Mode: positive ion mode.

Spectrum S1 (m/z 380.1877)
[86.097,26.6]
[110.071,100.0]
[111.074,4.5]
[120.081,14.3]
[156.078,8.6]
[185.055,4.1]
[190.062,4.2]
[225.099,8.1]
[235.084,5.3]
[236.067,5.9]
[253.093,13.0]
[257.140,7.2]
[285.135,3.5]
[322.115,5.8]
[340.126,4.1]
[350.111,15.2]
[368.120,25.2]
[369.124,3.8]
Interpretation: Small ions: 86.097 C5H12N+. Often a marker: 86.097 (leucine or isoleucine immonium); isomers are possible. Retention time: 3.9 min.

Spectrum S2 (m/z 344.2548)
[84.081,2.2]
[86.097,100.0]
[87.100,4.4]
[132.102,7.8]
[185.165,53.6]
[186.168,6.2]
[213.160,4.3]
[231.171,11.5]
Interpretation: [M+H]+ of C17H33N3O4; a weak lead is Val-Leu-Ile, CCC(C)C(NC(=O)C(CC(C)C)NC(=O)C(N)C(C)C)C(=O)O or something close to it. Likely class: Polypeptides. (p = 0.51). Retention time: 4.0 min.
Peak formulas, by exact mass: m/z 86.097 C5H12N+ | m/z 132.102 C6H14NO2+ | m/z 185.165 C10H21N2O+ | m/z 213.160 C11H21N2O2+ | m/z 231.171 C11H23N2O3+

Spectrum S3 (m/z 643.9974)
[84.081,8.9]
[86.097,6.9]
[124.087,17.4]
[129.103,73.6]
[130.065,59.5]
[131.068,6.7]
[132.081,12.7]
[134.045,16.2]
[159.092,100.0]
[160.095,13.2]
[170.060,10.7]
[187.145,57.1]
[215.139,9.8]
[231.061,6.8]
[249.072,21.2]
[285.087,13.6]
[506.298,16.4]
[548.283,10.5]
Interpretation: Small ions: 159.092 C10H11N2+, 132.081 C9H10N+, 130.065 C9H8N+, 86.097 C5H12N+, 84.081 C5H10N+. Often a marker: 159.092 (tryptophan immonium), 130.065 (indole methylene); isomers are possible. Retention time: 4.0 min.

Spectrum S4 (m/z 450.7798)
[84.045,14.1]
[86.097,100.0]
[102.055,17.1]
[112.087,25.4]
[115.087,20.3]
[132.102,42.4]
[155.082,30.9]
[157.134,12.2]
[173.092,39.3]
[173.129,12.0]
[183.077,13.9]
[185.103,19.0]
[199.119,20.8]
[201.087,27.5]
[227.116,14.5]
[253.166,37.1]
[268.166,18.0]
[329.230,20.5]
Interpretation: Small ions: 157.134 C8H17N2O+, 115.087 C5H11N2O+, 112.087 C5H10N3+, 102.055 C4H8NO2+, 86.097 C5H12N+, 84.045 C4H6NO+. Often a marker: 86.097 (leucine or isoleucine immonium); isomers are possible. Retention time: 4.1 min.

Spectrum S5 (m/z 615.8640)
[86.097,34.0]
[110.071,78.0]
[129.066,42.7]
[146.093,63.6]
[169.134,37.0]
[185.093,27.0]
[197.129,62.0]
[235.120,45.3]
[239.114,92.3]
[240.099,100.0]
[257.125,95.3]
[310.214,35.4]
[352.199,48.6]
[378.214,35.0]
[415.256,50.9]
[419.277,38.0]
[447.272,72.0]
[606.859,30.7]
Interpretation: Small ions: 169.134 C9H17N2O+, 86.097 C5H12N+. Often a marker: 86.097 (leucine or isoleucine immonium); isomers are possible. Retention time: 4.1 min.

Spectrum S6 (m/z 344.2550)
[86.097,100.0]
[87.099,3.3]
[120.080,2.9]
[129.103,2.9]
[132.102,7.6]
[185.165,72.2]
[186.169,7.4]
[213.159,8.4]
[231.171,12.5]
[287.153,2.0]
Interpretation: [M+H]+ of C17H33N3O4; a weak lead is Val-Leu-Ile, CCC(C)C(NC(=O)C(CC(C)C)NC(=O)C(N)C(C)C)C(=O)O or something close to it. Likely class: Polypeptides. (p = 0.51). Retention time: 4.1 min.
Peak formulas, by exact mass: m/z 86.097 C5H12N+ | m/z 132.102 C6H14NO2+ | m/z 185.165 C10H21N2O+ | m/z 213.159 C11H21N2O2+ | m/z 231.171 C11H23N2O3+

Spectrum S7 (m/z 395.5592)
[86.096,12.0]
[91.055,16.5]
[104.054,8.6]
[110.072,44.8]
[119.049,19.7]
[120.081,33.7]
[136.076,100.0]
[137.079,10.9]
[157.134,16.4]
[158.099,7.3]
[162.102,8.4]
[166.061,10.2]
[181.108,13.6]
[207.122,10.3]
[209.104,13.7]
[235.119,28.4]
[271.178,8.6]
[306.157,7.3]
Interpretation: Small ions: 162.102 C9H12N3+, 157.134 C8H17N2O+, 91.055 C7H7+, 86.096 C5H12N+. Often a marker: 91.055 (benzyl or tropylium); isomers are possible. Retention time: 4.1 min.

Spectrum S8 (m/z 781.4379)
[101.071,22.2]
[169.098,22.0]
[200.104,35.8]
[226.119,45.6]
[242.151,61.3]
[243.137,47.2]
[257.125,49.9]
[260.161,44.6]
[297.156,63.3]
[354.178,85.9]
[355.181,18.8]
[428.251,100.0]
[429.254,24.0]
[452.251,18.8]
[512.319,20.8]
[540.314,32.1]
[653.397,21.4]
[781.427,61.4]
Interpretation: Small ions: 101.071 C4H9N2O+. Retention time: 4.1 min.

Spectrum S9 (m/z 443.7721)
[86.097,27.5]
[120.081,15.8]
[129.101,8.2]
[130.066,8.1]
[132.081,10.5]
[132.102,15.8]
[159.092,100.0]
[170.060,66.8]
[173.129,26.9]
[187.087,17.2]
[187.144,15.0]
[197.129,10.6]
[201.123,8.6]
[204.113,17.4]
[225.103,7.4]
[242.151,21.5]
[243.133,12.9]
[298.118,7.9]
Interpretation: Small ions: 159.092 C10H11N2+, 132.102 C6H14NO2+, 132.081 C9H10N+, 130.066 C9H8N+, 86.097 C5H12N+. Often a marker: 159.092 (tryptophan immonium), 86.097 (leucine or isoleucine immonium); isomers are possible. Retention time: 4.1 min.

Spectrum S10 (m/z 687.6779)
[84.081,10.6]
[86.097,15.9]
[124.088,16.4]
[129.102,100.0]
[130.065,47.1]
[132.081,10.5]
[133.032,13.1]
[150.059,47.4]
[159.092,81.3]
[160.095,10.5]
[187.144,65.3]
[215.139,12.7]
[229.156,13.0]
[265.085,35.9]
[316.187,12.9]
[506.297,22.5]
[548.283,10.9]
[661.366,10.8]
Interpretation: Formula candidates: C45H87N2O2+ (score 0.50, explains 50%). Under C45H87N2O2+: fragment formulas: 187.144 C9H19N2O2+, 159.092 C10H11N2+, 132.081 C9H10N+, 130.065 C9H8N+, 86.097 C5H12N+, 84.081 C5H10N+. Retention time: 4.2 min.

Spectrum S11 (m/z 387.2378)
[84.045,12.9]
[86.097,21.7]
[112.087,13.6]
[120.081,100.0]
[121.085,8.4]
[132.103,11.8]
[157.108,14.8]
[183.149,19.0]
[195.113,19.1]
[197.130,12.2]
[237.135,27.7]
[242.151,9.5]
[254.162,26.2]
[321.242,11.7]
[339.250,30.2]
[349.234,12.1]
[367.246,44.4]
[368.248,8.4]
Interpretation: Small ions: 157.108 C6H13N4O+, 132.103 C6H14NO2+, 112.087 C5H10N3+, 86.097 C5H12N+, 84.045 C4H6NO+. Often a marker: 86.097 (leucine or isoleucine immonium); isomers are possible. Retention time: 4.2 min.

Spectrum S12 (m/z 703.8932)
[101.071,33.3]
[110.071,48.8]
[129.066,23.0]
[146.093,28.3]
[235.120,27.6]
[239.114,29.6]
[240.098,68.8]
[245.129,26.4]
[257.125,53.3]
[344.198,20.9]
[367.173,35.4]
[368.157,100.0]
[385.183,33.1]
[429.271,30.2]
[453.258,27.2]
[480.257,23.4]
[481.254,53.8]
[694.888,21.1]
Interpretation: Small ions: 129.066 C5H9N2O2+, 110.071 C5H8N3+, 101.071 C4H9N2O+. Often a marker: 110.071 (histidine immonium); isomers are possible. Retention time: 4.2 min.

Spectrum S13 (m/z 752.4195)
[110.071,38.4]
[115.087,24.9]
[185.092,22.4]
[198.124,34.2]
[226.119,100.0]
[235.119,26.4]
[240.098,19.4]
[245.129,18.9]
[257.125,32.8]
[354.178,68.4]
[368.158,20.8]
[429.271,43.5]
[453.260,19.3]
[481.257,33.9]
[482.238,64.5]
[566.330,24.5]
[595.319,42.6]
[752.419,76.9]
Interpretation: Small ions: 115.087 C5H11N2O+, 110.071 C5H8N3+. Often a marker: 110.071 (histidine immonium); isomers are possible. Retention time: 4.2 min.

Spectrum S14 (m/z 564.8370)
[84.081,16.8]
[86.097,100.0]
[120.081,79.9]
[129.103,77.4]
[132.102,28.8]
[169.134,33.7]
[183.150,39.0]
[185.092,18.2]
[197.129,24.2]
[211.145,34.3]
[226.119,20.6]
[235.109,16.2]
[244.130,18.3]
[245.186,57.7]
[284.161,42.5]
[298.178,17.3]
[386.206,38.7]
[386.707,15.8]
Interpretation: Small ions: 169.134 C9H17N2O+, 86.097 C5H12N+, 84.081 C5H10N+. Often a marker: 86.097 (leucine or isoleucine immonium), 84.081 (lysine or pipecolate immonium); isomers are possible. Retention time: 4.3 min.

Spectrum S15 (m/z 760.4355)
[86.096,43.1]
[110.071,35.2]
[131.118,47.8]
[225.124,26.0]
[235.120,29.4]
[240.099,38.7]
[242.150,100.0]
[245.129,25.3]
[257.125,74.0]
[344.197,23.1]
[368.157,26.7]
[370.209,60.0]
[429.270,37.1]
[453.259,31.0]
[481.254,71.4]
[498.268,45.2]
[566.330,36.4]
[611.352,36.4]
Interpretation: Small ions: 110.071 C5H8N3+, 86.096 C5H12N+. Often a marker: 110.071 (histidine immonium), 86.096 (leucine or isoleucine immonium); isomers are possible. Retention time: 4.3 min.

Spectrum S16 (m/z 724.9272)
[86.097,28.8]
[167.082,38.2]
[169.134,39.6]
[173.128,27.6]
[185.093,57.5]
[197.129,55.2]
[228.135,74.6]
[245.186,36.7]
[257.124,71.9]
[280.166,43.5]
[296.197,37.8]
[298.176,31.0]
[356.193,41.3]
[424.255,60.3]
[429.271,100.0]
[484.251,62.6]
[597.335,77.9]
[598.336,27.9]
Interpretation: Small ions: 86.097 C5H12N+. Often a marker: 86.097 (leucine or isoleucine immonium); isomers are possible. Retention time: 4.3 min.

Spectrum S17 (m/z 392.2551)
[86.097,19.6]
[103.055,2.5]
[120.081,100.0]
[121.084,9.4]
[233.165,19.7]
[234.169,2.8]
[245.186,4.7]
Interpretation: [M+H]+ of C21H33N3O4; a weak lead is Phe-Leu-Ile, CCC(C)C(NC(=O)C(CC(C)C)NC(=O)C(N)Cc1ccccc1)C(=O)O or something close to it. Likely class: Polypeptides. (p = 0.53). Retention time: 4.4 min.
Peak formulas, by exact mass: m/z 86.097 C5H12N+ | m/z 233.165 C14H21N2O+ | m/z 245.186 C12H25N2O3+

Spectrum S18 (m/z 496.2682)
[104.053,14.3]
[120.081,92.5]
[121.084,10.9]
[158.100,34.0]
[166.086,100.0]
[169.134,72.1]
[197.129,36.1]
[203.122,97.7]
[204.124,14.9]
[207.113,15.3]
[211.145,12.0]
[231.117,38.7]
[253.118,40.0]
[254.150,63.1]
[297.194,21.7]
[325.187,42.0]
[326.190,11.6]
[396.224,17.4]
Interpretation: No confident match or formula. Retention time: 4.4 min.

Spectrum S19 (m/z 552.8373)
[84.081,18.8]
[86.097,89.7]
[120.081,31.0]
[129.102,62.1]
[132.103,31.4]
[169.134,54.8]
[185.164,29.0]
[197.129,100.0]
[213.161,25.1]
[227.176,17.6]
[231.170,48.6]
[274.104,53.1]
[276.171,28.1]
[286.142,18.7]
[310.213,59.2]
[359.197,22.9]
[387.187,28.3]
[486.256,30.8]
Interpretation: Small ions: 169.134 C9H17N2O+, 132.103 C6H14NO2+, 86.097 C5H12N+, 84.081 C5H10N+. Often a marker: 86.097 (leucine or isoleucine immonium), 84.081 (lysine or pipecolate immonium); isomers are possible. Retention time: 4.4 min.

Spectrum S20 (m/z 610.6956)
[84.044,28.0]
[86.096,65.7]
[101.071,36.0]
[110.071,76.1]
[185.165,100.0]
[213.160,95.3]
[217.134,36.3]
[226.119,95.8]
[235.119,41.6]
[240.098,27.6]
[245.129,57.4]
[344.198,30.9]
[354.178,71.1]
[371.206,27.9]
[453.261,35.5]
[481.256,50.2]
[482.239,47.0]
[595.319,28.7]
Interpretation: Small ions: 110.071 C5H8N3+, 101.071 C4H9N2O+, 86.096 C5H12N+, 84.044 C4H6NO+. Often a marker: 110.071 (histidine immonium), 86.096 (leucine or isoleucine immonium), 84.044 (glutamate or glutamine fragment); isomers are possible. Retention time: 4.4 min.

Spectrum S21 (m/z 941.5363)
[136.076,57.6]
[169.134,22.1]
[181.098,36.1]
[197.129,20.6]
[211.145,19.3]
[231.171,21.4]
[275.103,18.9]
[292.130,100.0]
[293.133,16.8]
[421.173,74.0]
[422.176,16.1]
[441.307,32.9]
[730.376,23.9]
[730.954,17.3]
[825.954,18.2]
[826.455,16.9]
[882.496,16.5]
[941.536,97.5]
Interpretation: Small ions: 169.134 C9H17N2O+, 136.076 C8H10NO+. Often a marker: 136.076 (tyrosine immonium); isomers are possible. Retention time: 4.5 min.

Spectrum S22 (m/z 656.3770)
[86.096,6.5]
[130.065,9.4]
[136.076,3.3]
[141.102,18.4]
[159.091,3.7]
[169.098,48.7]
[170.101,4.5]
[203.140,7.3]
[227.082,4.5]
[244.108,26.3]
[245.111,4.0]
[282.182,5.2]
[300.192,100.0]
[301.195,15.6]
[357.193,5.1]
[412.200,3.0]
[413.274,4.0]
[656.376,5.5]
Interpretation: Small ions: 130.065 C9H8N+, 86.096 C5H12N+. Retention time: 4.5 min.

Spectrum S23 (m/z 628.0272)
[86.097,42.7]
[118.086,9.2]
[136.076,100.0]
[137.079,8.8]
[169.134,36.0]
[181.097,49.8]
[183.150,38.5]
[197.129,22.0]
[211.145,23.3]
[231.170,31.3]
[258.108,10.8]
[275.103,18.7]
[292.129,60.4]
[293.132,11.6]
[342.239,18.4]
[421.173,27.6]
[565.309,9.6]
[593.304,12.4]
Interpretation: Small ions: 136.076 C8H10NO+, 118.086 C5H12NO2+, 86.097 C5H12N+. Often a marker: 136.076 (tyrosine immonium), 86.097 (leucine or isoleucine immonium); isomers are possible. Retention time: 4.5 min.

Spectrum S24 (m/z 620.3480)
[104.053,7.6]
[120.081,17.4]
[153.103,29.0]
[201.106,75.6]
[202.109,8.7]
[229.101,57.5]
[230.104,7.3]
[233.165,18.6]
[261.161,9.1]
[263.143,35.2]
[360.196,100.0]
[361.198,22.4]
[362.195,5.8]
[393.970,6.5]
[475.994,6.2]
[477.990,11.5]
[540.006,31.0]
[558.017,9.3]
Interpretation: Ion C31H50N5O6S+, likely [M+H]+ of C31H49N5O6S; structure open. Likely class: Polypeptides. (p = 0.76). Retention time: 4.6 min.
Peak formulas, by exact mass: m/z 104.053 C4H10NS+ | m/z 153.103 C8H13N2O+ | m/z 201.106 C9H17N2OS+ | m/z 233.165 C14H21N2O+ | m/z 261.161 C15H21N2O2+ | m/z 360.196 C16H30N3O4S+
Structure candidates for C31H49N5O6S [M+H]+, most likely first: CSCCC(NC(=O)C1CCCN1C(=O)C(Cc1ccccc1)NC(=O)C(N)CC(C)C)C(=O)NC(CC(C)C)C(=O)O (in silico): 0.12 | CCC(C)C(NC(=O)C(CC(C)C)NC(=O)C(Cc1ccccc1)NC(=O)C(CCSC)NC(=O)C1CCCN1)C(=O)O (in silico): 0.03 | something else: 0.85

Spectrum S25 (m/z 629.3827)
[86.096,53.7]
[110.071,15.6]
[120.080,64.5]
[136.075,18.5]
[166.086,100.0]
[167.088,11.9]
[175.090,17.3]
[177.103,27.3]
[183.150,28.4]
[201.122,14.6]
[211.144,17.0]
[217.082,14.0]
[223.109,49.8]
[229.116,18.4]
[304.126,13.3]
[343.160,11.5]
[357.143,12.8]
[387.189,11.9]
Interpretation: Small ions: 110.071 C5H8N3+, 86.096 C5H12N+. Often a marker: 110.071 (histidine immonium); isomers are possible. Retention time: 4.6 min.

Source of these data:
Species: Kyphosus
Instrument: maXis
Sample metadata: material: gut digesta; gut section: stomach; extract: 50% MeOH/H2O; method: polar C18, ESI positive, DDA, maXis HD
Project: Fishgut Samples from Kona June 2019
